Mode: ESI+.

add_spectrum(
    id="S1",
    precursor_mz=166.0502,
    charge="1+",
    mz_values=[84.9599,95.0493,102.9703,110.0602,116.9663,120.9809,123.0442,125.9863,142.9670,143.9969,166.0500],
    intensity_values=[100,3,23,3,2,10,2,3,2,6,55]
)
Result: Likely calcium adduct ion: CaC2H12N3O3+. Eluted at 77 s.

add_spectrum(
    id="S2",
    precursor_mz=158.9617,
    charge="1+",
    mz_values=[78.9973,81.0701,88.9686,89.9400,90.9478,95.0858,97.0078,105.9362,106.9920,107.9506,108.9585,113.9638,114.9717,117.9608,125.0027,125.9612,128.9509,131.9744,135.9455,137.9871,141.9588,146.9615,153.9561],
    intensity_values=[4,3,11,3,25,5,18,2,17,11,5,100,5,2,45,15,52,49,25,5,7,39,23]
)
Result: Likely inorganic or metal-containing ion. Eluted at 75 s.

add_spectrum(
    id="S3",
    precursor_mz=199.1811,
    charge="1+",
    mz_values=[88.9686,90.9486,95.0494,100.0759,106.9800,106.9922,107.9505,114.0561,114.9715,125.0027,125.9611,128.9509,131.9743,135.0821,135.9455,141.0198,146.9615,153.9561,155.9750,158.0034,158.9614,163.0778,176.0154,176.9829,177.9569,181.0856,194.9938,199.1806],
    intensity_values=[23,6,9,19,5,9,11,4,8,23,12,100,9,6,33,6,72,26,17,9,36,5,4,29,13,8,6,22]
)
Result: Tentative composition C11H23N2O+. The call may need more than this one scan. Much of the strong signal is not assigned to this ion. Eluted at 77 s.

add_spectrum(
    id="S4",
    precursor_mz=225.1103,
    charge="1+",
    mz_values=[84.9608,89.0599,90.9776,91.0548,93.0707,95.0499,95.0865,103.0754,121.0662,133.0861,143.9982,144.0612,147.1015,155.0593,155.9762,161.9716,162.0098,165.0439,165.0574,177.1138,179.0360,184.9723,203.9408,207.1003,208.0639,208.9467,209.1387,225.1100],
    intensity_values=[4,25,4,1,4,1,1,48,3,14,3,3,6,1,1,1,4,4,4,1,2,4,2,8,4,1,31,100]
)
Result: Tentative composition C10H18NaO4+. A better scan would help confirm this. Eluted at 82 s.
Chance of each structure for C10H18O4 [M+Na]+: Sebacic acid, O=C(O)CCCCCCCCC(=O)O 0.22 | COC(=O)CCCCCCCC(=O)O 0.04 | not listed 0.74
Annotated peaks: 89.0599 C4H9O2+ | 93.0707 C7H9+ | 103.0754 C5H11O2+ | 133.0861 C6H13O3+ (loss of C4H5NaO) | 147.1015 C7H15O3+ (loss of C3H3NaO) | 207.1003 C10H16NaO3+ (loss of H2O) | 225.1100 precursor

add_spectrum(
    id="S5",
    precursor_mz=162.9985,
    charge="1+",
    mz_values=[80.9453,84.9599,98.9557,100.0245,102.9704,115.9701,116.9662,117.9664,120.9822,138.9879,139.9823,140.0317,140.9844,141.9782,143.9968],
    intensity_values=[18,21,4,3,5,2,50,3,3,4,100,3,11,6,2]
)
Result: Likely inorganic or metal-containing ion. Eluted at 80 s.

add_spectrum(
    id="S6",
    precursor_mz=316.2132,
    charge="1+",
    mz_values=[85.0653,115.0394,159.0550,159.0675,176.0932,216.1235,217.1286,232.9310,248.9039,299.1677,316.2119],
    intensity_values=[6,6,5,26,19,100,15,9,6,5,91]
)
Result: [M+H]+ of C16H29NO5; best candidate, uncertain: COC(=O)CCC(=O)OCCN1C(C)(C)CC(O)CC1(C)C. Eluted at 79 s.
Chance of each structure for C16H29NO5 [M+H]+: COC(=O)CCC(=O)OCCN1C(C)(C)CC(O)CC1(C)C 0.62 | C=C(CC(=O)OC)OOCCN1C(C)(C)CC(O)CC1(C)C 0.06 | COC(=O)CCC(=O)OCCN1C(C)(C)CCC(O)C1(C)C 0.03 | not listed 0.29
Annotated peaks: 85.0653 C5H9O+ | 115.0394 C5H7O3+ | 159.0675 C10H9NO+• | 216.1235 C10H18NO4+ | 316.2119 precursor

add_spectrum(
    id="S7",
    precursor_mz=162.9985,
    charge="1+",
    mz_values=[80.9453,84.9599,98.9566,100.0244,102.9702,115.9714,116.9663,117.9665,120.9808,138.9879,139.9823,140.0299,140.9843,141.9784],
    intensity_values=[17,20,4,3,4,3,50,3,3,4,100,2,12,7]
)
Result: Likely inorganic or metal-containing ion. Eluted at 75 s.

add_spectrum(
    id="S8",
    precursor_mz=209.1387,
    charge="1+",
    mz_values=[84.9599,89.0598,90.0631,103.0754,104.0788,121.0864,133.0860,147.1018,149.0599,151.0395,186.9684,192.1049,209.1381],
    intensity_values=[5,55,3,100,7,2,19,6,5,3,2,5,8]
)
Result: Likely COCCOCCOCCOCCO (C9H20O5, [M+H]+). Class: Organooxygen compounds. Eluted at 81 s.
Chance of each structure for C9H20O5 [M+H]+: COCCOCCOCCOCCO 0.82 | not listed 0.18
Annotated peaks: 89.0598 C4H9O2+ | 103.0754 C5H11O2+ | 133.0860 C6H13O3+ (loss of C3H8O2) | 147.1018 C7H15O3+ (loss of C2H6O2) | 209.1381 precursor

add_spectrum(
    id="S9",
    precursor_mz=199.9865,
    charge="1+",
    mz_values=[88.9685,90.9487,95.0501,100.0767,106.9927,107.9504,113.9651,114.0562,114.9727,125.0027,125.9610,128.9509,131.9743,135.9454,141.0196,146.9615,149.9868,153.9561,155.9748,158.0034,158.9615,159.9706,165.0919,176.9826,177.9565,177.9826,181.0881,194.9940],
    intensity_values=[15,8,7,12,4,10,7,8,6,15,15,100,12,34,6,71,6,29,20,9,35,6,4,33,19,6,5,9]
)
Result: Likely inorganic or metal-containing ion. Eluted at 76 s.

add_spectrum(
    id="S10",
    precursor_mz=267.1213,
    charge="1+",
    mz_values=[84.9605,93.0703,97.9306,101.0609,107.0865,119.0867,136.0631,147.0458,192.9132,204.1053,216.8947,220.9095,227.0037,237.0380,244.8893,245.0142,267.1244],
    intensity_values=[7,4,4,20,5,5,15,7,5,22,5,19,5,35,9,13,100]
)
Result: Fragments with one fitting formula: 107.0865 C8H11+, 93.0703 C7H9+. No formula scored well. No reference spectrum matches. Eluted at 80 s.

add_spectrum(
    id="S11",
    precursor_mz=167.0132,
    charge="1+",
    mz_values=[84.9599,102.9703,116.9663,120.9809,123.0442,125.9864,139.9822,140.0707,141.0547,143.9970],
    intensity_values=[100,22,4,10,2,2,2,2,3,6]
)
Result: Likely inorganic or metal-containing ion. Eluted at 80 s.

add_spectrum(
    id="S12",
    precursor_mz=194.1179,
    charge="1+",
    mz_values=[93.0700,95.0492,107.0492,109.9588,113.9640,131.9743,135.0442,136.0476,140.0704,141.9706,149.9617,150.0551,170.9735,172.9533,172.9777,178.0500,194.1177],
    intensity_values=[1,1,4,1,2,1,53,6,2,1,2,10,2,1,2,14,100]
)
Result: Ion C11H16NO2+, likely [M+H]+ of C11H15NO2; structure open. Eluted at 78 s.
Annotated peaks: 107.0492 C7H7O+ (loss of C4H9NO) | 135.0442 C8H7O2+ (loss of C3H9N) | 150.0551 C8H8NO2+ (loss of C3H8) | 194.1177 precursor

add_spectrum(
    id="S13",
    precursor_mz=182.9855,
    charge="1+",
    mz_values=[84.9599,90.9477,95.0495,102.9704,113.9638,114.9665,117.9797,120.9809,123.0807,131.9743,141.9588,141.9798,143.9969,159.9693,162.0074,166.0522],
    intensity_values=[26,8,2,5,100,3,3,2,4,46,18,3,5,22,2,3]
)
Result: Likely inorganic or metal-containing ion. Eluted at 80 s.

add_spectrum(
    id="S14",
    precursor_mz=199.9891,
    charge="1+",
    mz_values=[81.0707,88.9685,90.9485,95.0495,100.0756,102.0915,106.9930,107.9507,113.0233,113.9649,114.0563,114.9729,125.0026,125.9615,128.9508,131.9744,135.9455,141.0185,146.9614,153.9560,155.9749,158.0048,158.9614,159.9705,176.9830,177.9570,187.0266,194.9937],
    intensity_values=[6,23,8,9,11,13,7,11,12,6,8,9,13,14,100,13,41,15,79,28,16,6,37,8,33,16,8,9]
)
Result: Likely inorganic or metal-containing ion. Eluted at 82 s.

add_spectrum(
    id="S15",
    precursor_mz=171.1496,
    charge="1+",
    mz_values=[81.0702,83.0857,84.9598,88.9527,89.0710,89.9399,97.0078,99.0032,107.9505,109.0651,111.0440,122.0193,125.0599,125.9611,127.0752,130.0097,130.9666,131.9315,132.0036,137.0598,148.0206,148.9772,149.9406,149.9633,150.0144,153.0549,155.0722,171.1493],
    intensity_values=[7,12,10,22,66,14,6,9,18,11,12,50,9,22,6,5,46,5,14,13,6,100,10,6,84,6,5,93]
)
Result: Tentative composition C9H19N2O+. A better scan would help confirm this. Much of the strong signal is not assigned to this ion. Eluted at 79 s.

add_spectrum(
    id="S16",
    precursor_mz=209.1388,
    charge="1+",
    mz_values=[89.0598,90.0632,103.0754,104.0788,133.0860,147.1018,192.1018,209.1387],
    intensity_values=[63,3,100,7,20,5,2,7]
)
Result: Likely COCCOCCOCCOCCO (C9H20O5, [M+H]+). Class: Organooxygen compounds. Eluted at 76 s.
Chance of each structure for C9H20O5 [M+H]+: COCCOCCOCCOCCO 0.82 | not listed 0.18
Annotated peaks: 89.0598 C4H9O2+ | 103.0754 C5H11O2+ | 133.0860 C6H13O3+ (loss of C3H8O2) | 147.1018 C7H15O3+ (loss of C2H6O2) | 209.1387 precursor

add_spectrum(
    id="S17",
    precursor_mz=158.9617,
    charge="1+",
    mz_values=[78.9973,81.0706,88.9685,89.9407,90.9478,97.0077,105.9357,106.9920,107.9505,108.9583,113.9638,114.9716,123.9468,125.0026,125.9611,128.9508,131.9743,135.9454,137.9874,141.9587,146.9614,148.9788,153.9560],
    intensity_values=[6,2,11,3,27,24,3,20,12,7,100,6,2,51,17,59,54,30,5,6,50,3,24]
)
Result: Likely inorganic or metal-containing ion. Eluted at 80 s.

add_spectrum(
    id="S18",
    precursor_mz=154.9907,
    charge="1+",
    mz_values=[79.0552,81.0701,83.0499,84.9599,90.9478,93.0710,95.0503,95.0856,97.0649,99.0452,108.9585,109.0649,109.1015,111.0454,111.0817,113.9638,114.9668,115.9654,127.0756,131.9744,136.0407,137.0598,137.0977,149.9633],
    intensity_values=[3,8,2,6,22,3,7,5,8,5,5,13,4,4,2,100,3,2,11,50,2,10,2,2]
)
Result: Likely iron adduct ion: FeC4H7N2O+. Eluted at 76 s.

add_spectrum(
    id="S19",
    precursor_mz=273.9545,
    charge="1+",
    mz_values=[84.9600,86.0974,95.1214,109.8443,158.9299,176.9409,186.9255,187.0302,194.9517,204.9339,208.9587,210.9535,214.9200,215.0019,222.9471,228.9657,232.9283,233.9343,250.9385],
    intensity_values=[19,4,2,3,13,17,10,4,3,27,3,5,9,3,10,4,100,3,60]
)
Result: Likely inorganic or metal-containing ion. Eluted at 80 s.

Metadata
Sample origin: Zea mays with Bacillus subtilis
MS platform: Q-Exactive
Study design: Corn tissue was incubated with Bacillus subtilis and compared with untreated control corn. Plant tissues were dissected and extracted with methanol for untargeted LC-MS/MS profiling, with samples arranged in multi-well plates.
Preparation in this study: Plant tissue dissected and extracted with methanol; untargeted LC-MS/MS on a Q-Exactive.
Extract: methanol
Treatment: Bacillus subtilis inoculation
Material: corn plant tissue
Title: Corn-Bacillus Interaction V
